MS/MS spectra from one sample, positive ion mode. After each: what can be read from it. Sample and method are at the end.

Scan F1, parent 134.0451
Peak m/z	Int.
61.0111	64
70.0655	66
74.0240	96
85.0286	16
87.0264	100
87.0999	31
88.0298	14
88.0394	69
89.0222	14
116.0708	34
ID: Likely Aspartic acid, NC(CC(=O)O)C(=O)O (C4H7NO4, [M+H]+). Observed at 18 s.

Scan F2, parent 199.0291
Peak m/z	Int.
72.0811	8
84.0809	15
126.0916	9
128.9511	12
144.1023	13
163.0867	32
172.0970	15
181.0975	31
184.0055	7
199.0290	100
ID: Formula: undetermined. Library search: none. Observed at 25 s.

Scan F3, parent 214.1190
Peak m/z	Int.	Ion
70.0655	26	C4H8N+ loss of C5H8N2O3
72.0811	54	C4H10N+ loss of C5H6N2O3
86.0966	9	C5H12N+ loss of C4H4N2O3
116.0709	61	C5H10NO2+ loss of C4H6N2O
125.0713	22	C6H9N2O+ loss of C3H7NO2
138.1030	23	C7H12N3+ loss of C2H4O3
169.0610	76	C7H9N2O3+ loss of C2H7N
182.0929	100	C8H12N3O2+ loss of CH4O
183.0964	10
214.1189	52	C9H16N3O3+ (precursor)
ID: Tentative composition C9H16N3O3+. Confidence 0.88. Observed at 27 s.

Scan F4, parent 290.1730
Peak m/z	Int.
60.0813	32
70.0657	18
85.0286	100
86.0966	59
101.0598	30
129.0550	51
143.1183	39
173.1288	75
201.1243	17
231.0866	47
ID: By mass alone: 173.1288 C8H17N2O2+, 143.1183 C7H15N2O+, 129.0550 C6H9O3+, 101.0598 C5H9O2+, 86.0966 C5H12N+, 85.0286 C4H5O2+, 70.0657 C4H8N+, 60.0813 C3H10N+. Formula: undetermined. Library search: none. Observed at 35 s.

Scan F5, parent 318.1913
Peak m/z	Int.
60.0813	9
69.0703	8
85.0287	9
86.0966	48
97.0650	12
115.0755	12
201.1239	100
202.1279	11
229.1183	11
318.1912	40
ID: Tentative composition C15H28NO6+. This spectrum alone may not be enough to confirm it. Observed at 38 s.

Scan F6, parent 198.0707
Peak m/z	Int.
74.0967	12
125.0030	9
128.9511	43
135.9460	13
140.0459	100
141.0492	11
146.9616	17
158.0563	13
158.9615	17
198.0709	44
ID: Likely formula C7H8N4O3 ([M+H]+, ion C7H9N4O3+). What was isolated is the M+1 isotope of that ion. Confidence 0.72. Observed at 55 s.

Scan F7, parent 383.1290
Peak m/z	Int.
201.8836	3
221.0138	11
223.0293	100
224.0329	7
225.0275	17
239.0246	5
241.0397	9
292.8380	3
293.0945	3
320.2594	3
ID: Formula: undetermined. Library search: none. Observed at 82 s.

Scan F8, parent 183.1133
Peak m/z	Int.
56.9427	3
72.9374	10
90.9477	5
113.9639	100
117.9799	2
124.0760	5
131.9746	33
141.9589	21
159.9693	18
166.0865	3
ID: Reads as inorganic or metal-containing ion. Confidence 0.80. Observed at 97 s.

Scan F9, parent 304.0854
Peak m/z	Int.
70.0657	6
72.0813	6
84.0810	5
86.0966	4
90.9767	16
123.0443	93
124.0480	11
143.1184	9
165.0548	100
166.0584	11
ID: By mass alone: 123.0443 C7H7O2+, 72.0813 C4H10N+, 70.0657 C4H8N+. Formula candidates: C12H18NO6S+ (51% of fragment height). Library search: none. Observed at 123 s.

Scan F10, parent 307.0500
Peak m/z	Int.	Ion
70.0656	15
84.0811	10
86.0968	12
123.0443	27	C7H7O2+ loss of C5H4N4O2S
124.0522	28	C7H8O2+•
139.0397	14	C7H7O3+ loss of C5H4N4OS
184.0056	11	C5H4N4O2S+•
185.0133	100	C5H5N4O2S+ loss of C7H6O2
225.0760	6
307.0498	98	C12H11N4O4S+ (precursor)
ID: Tentative composition C12H11N4O4S+. Confidence 0.56. Observed at 124 s.

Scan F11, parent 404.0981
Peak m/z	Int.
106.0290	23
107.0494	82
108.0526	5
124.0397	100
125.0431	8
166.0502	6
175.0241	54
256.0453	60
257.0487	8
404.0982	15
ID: Formula candidates: C19H18NO9+ (81% of fragment height). Under C19H18NO9+: main product ions: 256.0453 C10H10NO7+, 175.0241 C6H7O6+, 166.0502 C8H8NO3+, 107.0494 C7H7O+. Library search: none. Observed at 125 s.

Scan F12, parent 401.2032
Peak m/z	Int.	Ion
70.0655	80	C4H8N+
72.0810	23	C4H10N+
86.0966	29	C5H12N+
111.0445	8	C6H7O2+
116.0709	13	C5H10NO2+
147.0444	100	C9H7O2+
201.1124	8	C10H17O4+
224.1030	13	C10H14N3O3+ loss of C7H15NO4
229.1550	60	C11H21N2O3+ loss of C6H8N2O4
279.0501	28
ID: Likely formula C17H28N4O7 ([M+H]+, ion C17H29N4O7+). Likely class: Polypeptides. A better scan would help confirm this. Confidence 0.90. Observed at 129 s.
Ranked candidates for C17H28N4O7 [M+H]+: CCC(C)C(NC(=O)C1CCCN1C(=O)CNC(=O)C(N)CC(=O)O)C(=O)O (in silico) 7% | CC(C)CC(NC(=O)C1CCCN1C(=O)CNC(=O)C(N)CC(=O)O)C(=O)O (in silico) 3% | not listed 90%

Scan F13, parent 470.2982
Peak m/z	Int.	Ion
70.0655	27	C4H8N+
71.0688	1
72.0811	15	C4H10N+
84.0810	2
86.0966	3
116.0709	12	C5H10NO2+
213.1238	100	C10H17N2O3+
214.1273	9
283.0360	1
284.7895	1
ID: Ion formula C22H40N5O6+; adduct and structure open. Likely class: Polypeptides. A better scan would help confirm this. Confidence 0.94. Observed at 133 s.

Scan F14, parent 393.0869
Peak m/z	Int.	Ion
70.0655	16	C4H8N+
86.0966	14
149.0236	57	C8H5O3+
149.0599	14	C9H9O2+
150.0268	31
185.0132	100	C5H5N4O2S+
193.0867	19	C11H13O3+
375.0761	90	C16H15N4O5S+ loss of H2O
376.0787	15
393.0865	35	C16H17N4O6S+ (precursor)
ID: Tentative composition C16H17N4O6S+. Confidence 0.52. Observed at 144 s.
Ranked candidates for C16H16N4O6S [M+H]+: O=[N+]([O-])c1ccc(-c2nc(N(CCO)CCO)c3c(O)ccc(O)c3n2)s1 (in silico) 12% | not listed 88%

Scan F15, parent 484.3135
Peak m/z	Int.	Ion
70.0655	37	C4H8N+
72.0811	7	C4H10N+
84.0810	5	C5H10N+
86.0966	43	C5H12N+
91.8881	8
91.8905	6
116.0709	18	C5H10NO2+
120.0810	6	C8H10N+
213.1236	100	C10H17N2O3+
214.1274	11
ID: Tentative composition C23H42N5O6+. Confidence 0.66. Observed at 149 s.

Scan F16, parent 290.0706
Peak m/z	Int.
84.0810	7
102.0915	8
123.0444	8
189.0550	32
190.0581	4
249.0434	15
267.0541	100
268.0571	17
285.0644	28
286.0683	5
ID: By mass alone: 123.0444 C7H7O2+, 102.0915 C5H12NO+, 84.0810 C5H10N+. Formula: undetermined. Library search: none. Observed at 165 s.

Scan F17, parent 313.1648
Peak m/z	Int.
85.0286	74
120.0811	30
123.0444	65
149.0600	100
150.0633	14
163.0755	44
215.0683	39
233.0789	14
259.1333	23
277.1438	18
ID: Losses from the precursor: 2 H2O to 277.1438, 3 H2O to 259.1333. By mass alone: 123.0444 C7H7O2+, 120.0811 C8H10N+, 85.0286 C4H5O2+. Formula: undetermined. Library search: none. Observed at 168 s.

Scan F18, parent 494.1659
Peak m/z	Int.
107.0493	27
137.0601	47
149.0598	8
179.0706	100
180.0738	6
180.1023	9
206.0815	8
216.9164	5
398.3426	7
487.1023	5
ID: Formula candidates: C23H28NO11+ (60% of fragment height). Top candidate: [M+NH4]+ of C23H24O11. Under C23H28NO11+: fragment formulas: 206.0815 C11H12NO3+, 180.1023 C10H14NO2+, 179.0706 C10H11O3+, 149.0598 C9H9O2+, 137.0601 C8H9O2+, 107.0493 C7H7O+. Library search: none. Observed at 195 s.

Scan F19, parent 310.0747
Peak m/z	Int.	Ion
91.8899	20
109.0451	19
156.0116	17	C6H6NO2S+ loss of C8H10O3
156.0770	23
204.0481	12	C11H10NOS+ loss of C3H6O4
218.0640	15	C12H12NOS+ loss of C2H4O4
246.0589	18	C13H12NO2S+ loss of CH2O2 + H2O
264.0690	100	C13H14NO3S+ loss of CH2O2
265.0728	12
310.0750	29	C14H16NO5S+ (precursor)
ID: Likely formula C14H15NO5S ([M+H]+, ion C14H16NO5S+). Confidence 0.77. Observed at 220 s.
Ranked candidates for C14H15NO5S [M+H]+: 2-[2-(3,4,5-trimethoxyphenyl)-1,3-thiazol-4-yl]acetic Acid, COc1cc(-c2nc(CC(=O)O)cs2)cc(OC)c1OC 29% | not listed 71%

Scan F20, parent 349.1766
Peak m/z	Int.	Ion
90.9767	12
123.0442	19	C7H7O2+
180.1023	11	C10H14NO2+ loss of C8H11NO3
194.0315	5
243.1127	7	C14H15N2O2+ loss of C4H10O3
257.1285	47	C15H17N2O2+ loss of C3H8O3
285.1236	100	C16H17N2O3+ loss of C2H8O2
286.1271	15
317.1497	34	C17H21N2O4+ loss of CH4O
318.1536	5
ID: Likely formula C18H24N2O5 ([M+H]+, ion C18H25N2O5+). Confidence 0.90. Observed at 221 s.

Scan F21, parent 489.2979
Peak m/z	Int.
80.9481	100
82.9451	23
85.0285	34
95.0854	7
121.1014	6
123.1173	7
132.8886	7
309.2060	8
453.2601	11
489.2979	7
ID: Tentative composition C27H46KO5+. This ion alone may not settle the call. Much of the strong signal is not assigned to this ion. Observed at 226 s.

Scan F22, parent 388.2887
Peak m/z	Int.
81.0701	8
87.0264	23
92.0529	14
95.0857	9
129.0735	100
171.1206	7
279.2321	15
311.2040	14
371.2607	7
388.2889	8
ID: Formula candidates: C21H42NO3S+ (85% of fragment height). Top candidate: [M+H]+ of C21H41NO3S. Under C21H42NO3S+: fragments: 311.2040 C18H31O2S+, 279.2321 C18H31O2+, 171.1206 C10H19S+, 129.0735 C7H13S+, 95.0857 C7H11+, 92.0529 C3H10NS+, 87.0264 C4H7S+, 81.0701 C6H9+. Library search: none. Observed at 257 s.

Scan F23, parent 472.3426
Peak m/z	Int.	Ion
64.9779	30
71.0858	18	C5H11+
90.9767	15
93.0700	13	C7H9+
107.0858	12	C8H11+
135.1172	20	C10H15+
137.0602	100	C8H9O2+
138.0633	8
200.8636	8
200.9526	22
ID: Tentative composition C29H46NO4+. Confidence 0.82. Observed at 379 s.

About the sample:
Source: Homo sapiens
MS platform: Q Exactive
Study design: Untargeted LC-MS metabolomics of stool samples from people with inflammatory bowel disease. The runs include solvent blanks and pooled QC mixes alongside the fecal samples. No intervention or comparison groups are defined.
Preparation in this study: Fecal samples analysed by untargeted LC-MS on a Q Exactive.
Material: feces
Clinical group: inflammatory bowel disease
Dataset: IBD Stool Samples Metabolomics
Accession: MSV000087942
